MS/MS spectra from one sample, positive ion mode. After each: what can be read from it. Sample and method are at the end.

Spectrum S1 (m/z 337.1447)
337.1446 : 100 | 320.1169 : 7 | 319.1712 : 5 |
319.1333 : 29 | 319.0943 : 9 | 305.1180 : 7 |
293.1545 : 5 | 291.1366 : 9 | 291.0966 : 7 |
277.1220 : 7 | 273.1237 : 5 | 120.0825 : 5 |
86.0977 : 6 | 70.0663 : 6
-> Neutral losses: NH3 to 320.1169, H2O to 319.1333, CH4O to 305.1180, CO2 to 293.1545. Eluted at 211 s.

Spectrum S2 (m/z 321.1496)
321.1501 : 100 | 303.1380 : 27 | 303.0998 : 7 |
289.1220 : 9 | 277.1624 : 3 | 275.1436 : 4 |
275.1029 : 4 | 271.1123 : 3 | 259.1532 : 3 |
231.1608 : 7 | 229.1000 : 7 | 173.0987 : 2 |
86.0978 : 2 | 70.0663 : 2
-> Neutral losses: H2O to 303.1380, CH4O to 289.1220, CH2O2 to 275.1436. Eluted at 218 s.

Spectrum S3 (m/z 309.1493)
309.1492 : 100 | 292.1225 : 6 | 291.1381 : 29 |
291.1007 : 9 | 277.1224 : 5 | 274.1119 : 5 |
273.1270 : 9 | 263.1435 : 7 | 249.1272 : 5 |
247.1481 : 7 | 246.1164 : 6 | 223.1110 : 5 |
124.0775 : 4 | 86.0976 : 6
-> Neutral losses: NH3 to 292.1225, H2O to 291.1381, 2 H2O to 273.1270, CH2O2 to 263.1435. Eluted at 215 s.

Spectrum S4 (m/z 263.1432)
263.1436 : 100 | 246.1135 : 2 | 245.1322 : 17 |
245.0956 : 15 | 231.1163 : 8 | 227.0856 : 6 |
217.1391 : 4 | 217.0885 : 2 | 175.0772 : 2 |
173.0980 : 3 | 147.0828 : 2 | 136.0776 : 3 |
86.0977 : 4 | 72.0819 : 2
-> Neutral losses: H2O to 245.1322, CH4O to 231.1163. Eluted at 214 s.

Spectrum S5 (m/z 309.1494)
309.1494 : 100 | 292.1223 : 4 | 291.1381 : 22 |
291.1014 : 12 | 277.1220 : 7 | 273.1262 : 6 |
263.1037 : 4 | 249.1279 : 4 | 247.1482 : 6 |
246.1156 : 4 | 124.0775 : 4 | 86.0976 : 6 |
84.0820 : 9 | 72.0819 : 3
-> Neutral losses: NH3 to 292.1223, H2O to 291.1381, CH4O to 277.1220, C2H4O2 to 249.1279. Eluted at 209 s.

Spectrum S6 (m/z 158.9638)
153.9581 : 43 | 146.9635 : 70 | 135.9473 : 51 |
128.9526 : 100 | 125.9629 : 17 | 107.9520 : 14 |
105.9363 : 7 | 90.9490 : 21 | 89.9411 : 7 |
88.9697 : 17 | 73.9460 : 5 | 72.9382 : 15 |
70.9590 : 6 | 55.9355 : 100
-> Reads as inorganic or metal-containing ion. (p = 0.80). Eluted at 211 s.

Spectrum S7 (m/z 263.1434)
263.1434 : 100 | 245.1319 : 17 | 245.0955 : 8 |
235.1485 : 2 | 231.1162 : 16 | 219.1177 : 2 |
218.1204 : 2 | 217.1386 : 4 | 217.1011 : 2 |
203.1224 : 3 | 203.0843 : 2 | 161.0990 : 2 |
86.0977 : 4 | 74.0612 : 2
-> Neutral losses: H2O to 245.1319, CH4O to 231.1162, CH2O2 to 217.1386, C2H4O2 to 203.1224. Eluted at 208 s.

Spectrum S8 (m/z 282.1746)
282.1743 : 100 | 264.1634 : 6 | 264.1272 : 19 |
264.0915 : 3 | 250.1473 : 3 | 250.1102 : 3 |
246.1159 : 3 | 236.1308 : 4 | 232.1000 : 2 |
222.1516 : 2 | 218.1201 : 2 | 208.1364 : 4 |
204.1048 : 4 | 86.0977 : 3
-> Neutral losses: H2O to 264.1634, CH4O to 250.1473. Eluted at 227 s.

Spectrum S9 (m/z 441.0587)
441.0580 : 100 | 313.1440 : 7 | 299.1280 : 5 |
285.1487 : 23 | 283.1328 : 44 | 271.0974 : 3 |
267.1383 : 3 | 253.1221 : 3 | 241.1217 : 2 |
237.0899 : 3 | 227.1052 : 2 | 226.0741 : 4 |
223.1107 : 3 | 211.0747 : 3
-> Reads as metal adduct ion. (p = 0.53). Eluted at 217 s.

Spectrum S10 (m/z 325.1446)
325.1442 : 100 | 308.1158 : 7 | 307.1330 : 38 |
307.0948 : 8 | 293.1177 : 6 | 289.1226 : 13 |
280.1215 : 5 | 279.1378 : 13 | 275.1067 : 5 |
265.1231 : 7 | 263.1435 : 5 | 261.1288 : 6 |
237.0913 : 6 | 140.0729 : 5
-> Neutral losses: H2O to 307.1330, CH4O to 293.1177, 2 H2O to 289.1226, C2H4O2 to 265.1231. Eluted at 209 s.

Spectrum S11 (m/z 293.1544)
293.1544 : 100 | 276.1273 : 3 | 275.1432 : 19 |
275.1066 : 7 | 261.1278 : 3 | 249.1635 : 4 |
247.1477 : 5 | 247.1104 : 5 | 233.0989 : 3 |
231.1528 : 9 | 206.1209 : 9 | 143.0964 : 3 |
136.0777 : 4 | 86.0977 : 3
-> Neutral losses: NH3 to 276.1273, H2O to 275.1432, CO2 to 249.1635, CH2O2 to 247.1477. Eluted at 220 s.

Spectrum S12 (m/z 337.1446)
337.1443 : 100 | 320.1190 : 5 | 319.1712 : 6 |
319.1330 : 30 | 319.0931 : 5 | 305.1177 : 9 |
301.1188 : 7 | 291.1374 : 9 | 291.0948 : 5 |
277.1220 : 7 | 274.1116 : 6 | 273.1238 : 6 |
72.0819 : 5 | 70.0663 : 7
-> Neutral losses: NH3 to 320.1190, H2O to 319.1330, CH4O to 305.1177. Eluted at 220 s.

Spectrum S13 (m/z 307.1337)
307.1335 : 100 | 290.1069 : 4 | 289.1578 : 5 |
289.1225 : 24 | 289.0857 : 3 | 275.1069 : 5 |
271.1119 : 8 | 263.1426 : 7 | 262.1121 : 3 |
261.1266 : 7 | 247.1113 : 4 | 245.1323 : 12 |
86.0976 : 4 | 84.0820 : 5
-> Reads as calcium adduct ion (CaC17H24ONa+). (p = 0.55). Eluted at 210 s.

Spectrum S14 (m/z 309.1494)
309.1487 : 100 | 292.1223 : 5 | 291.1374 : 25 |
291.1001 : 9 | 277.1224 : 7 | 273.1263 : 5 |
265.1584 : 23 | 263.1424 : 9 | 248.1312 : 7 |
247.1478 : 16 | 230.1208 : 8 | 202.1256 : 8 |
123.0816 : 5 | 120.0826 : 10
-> Neutral losses: NH3 to 292.1223, CH4O to 277.1224, CO2 to 265.1584. Eluted at 228 s.

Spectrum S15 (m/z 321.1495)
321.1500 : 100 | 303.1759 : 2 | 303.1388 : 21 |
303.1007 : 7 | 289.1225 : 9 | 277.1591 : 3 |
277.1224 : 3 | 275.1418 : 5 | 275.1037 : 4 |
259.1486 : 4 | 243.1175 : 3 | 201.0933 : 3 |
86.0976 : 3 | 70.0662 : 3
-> Neutral losses: H2O to 303.1388, CH4O to 289.1225, CO2 to 277.1591. Eluted at 210 s.

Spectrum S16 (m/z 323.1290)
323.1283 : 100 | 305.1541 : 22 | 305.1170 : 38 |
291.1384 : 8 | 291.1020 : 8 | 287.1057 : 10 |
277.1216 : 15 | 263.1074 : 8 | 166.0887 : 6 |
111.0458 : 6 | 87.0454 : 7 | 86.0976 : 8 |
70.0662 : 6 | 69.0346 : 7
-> Reads as calcium adduct ion (CaC17H24O2Na+). (p = 0.53). Eluted at 210 s.

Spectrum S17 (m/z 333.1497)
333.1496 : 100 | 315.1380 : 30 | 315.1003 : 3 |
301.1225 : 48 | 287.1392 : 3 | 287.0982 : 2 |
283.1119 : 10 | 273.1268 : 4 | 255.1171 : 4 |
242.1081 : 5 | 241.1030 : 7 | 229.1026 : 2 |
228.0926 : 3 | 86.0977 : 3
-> Neutral losses: H2O to 315.1380, CH4O to 301.1225. Eluted at 221 s.

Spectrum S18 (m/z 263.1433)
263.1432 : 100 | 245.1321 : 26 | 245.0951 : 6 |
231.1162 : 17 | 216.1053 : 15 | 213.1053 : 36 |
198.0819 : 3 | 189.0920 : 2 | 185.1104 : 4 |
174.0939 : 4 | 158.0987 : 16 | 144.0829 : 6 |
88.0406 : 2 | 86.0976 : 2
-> Neutral losses: H2O to 245.1321, CH4O to 231.1162. Eluted at 224 s.

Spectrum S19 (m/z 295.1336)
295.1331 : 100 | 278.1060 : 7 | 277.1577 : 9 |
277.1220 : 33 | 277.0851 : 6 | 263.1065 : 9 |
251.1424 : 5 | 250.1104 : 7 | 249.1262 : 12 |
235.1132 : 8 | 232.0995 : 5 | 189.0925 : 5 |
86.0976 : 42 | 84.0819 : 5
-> Neutral losses: NH3 to 278.1060, H2O to 277.1220, CH4O to 263.1065, C2H4O2 to 235.1132. Eluted at 216 s.

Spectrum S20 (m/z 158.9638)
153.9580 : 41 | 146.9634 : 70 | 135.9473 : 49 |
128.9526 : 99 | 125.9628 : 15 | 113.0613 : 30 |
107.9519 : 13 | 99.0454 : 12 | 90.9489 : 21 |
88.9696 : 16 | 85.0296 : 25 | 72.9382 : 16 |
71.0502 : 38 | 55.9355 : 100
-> Reads as inorganic or metal-containing ion. (p = 0.80). Eluted at 229 s.

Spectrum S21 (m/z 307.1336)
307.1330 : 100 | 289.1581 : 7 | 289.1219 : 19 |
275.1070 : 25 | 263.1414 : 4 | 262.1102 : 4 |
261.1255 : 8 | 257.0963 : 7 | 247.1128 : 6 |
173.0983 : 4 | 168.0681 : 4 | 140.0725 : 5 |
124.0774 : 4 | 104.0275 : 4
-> Neutral losses: H2O to 289.1219, CH4O to 275.1070, C2H4O2 to 247.1128. Eluted at 225 s.

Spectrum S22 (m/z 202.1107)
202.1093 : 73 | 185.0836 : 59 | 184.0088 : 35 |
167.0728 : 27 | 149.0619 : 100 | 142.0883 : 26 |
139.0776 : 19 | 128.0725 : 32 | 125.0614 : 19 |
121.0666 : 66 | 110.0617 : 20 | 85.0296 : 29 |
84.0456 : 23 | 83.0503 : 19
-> Neutral losses: NH3 to 185.0836, H2O + NH3 to 167.0728. Eluted at 223 s.

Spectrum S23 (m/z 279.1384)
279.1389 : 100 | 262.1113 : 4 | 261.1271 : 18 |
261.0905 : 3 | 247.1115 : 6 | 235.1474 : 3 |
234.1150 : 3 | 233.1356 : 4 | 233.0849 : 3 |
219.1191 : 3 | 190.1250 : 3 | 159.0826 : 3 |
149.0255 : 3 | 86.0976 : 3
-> Neutral losses: NH3 to 262.1113, H2O to 261.1271, CH4O to 247.1115, CO2 to 235.1474. Eluted at 225 s.

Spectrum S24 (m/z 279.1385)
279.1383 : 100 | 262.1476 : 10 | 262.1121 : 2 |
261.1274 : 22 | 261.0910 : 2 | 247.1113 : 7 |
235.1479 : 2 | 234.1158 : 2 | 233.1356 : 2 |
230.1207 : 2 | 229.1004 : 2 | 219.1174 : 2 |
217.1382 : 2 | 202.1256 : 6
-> Neutral losses: NH3 to 262.1121, H2O to 261.1274, CH4O to 247.1113, C2H4O2 to 219.1174. Eluted at 213 s.

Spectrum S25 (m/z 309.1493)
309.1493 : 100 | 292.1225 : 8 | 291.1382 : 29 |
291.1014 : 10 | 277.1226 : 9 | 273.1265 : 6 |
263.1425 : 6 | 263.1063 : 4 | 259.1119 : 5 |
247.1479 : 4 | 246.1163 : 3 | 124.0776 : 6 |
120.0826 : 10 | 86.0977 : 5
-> Neutral losses: NH3 to 292.1225, H2O to 291.1382, CH4O to 277.1226, C2H6O to 263.1063. Eluted at 221 s.

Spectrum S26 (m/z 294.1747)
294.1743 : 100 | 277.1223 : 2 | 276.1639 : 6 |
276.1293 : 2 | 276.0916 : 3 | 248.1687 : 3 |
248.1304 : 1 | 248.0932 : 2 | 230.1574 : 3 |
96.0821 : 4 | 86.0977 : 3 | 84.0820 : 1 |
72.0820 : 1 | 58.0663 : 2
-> Neutral losses: H2O to 276.1639, CH2O2 to 248.1687, CH2O2 + H2O to 230.1574. Eluted at 218 s.

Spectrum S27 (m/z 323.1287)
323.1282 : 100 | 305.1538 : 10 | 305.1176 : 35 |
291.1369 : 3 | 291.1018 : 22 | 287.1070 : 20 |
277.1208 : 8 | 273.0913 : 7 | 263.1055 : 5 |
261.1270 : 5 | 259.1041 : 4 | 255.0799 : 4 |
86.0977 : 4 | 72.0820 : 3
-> Reads as calcium adduct ion (CaC17H24O2Na+). (p = 0.50). Eluted at 223 s.

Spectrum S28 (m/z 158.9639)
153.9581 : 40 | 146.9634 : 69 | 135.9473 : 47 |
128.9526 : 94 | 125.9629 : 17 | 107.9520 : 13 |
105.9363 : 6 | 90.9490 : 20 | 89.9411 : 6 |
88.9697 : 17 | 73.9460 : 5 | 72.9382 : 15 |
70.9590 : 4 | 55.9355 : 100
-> Reads as inorganic or metal-containing ion. (p = 0.80). Eluted at 217 s.

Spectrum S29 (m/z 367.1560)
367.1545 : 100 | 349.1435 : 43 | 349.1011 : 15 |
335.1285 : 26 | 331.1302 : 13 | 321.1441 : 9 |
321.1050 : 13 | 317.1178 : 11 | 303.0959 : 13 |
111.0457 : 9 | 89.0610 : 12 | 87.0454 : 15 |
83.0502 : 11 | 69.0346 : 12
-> Neutral losses: CH4O to 335.1285. Eluted at 227 s.

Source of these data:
Source given for the study: environmental samples
Material: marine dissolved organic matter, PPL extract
Method: laboratory 16
Extract: PPL solid-phase extraction
Data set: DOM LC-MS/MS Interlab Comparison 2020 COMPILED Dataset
